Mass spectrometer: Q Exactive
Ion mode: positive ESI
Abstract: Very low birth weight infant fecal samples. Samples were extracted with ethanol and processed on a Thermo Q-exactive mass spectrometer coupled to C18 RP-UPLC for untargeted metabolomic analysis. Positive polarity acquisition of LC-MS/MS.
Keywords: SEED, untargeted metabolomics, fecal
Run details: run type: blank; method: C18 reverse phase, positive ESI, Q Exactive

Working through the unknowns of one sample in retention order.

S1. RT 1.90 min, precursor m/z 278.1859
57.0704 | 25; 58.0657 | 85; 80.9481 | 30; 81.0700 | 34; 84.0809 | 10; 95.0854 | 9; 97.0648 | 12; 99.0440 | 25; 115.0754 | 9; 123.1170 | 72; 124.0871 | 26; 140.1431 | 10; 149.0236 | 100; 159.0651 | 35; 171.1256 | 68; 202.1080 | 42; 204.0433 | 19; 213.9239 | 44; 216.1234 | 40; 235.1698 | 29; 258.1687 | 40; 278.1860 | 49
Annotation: Fragments with one fitting formula: 140.1431 C9H18N+, 123.1170 C9H15+, 95.0854 C7H11+, 84.0809 C5H10N+, 81.0700 C6H9+, 58.0657 C3H8N+, 57.0704 C4H9+.

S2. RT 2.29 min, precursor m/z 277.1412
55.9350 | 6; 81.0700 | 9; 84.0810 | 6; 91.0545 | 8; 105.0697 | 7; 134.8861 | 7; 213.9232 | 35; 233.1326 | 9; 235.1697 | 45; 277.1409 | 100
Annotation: Fragments with one fitting formula: 105.0697 C8H9+, 91.0545 C7H7+, 84.0810 C5H10N+, 81.0700 C6H9+. Commonly read as 91.0545 (benzyl or tropylium), though other structures fit.

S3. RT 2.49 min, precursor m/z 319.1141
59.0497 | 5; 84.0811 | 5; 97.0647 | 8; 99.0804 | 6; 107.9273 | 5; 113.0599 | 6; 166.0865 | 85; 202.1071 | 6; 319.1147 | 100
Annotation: Formula candidates: C12H19N2O8+ 0.76. Top candidate: [M+H]+ of C12H18N2O8. If C12H19N2O8+: main product ions: 202.1071 C9H16NO4+, 166.0865 C9H12NO2+, 113.0599 C6H9O2+, 99.0804 C6H11O+, 97.0647 C6H9O+, 84.0811 C5H10N+, 59.0497 C3H7O+.

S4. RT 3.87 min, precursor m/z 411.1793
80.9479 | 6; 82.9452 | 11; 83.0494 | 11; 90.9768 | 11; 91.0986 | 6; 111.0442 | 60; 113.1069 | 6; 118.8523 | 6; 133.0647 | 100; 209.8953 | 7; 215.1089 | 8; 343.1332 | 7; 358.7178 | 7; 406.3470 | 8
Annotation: Fragments with one fitting formula: 113.1069 C6H13N2+, 111.0442 C6H7O2+, 83.0494 C5H7O+.

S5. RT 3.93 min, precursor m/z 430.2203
90.9767 | 26; 119.0856 | 100 [C9H11+]; 120.0890 | 4; 133.0647 | 21 [C9H9O+]; 135.0805 | 14 [C9H11O+]; 158.9644 | 16; 226.9518 | 16
Annotation: Likely formula C24H28O6 ([M+NH4]+, ion C24H32NO6+).

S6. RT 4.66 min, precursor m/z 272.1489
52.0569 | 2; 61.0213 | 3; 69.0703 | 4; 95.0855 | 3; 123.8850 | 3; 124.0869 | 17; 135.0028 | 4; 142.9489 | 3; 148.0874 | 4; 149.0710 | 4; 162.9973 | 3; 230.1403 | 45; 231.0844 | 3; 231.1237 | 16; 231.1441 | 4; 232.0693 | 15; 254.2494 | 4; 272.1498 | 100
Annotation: Fragments with one fitting formula: 124.0869 C6H10N3+, 95.0855 C7H11+, 69.0703 C5H9+.

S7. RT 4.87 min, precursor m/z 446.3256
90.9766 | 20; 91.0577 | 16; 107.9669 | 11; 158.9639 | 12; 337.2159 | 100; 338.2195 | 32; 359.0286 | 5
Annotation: Best ion formula, uncertain: C27H44NO4+. Much of the strong signal is not assigned to this ion.

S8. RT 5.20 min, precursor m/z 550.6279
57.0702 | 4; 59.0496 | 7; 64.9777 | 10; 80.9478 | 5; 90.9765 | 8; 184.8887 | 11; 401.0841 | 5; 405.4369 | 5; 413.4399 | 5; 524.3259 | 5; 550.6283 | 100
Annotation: Best ion formula, uncertain: C38H80N+.

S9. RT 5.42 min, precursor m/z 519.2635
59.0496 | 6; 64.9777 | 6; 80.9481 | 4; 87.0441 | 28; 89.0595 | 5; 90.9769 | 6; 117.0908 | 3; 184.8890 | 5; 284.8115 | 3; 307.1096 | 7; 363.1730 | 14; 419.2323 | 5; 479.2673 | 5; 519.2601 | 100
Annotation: Fragments with one fitting formula: 89.0595 C4H9O2+, 87.0441 C4H7O2+, 59.0496 C3H7O+. Commonly read as 89.0595 (polyethylene glycol unit), though other structures fit.
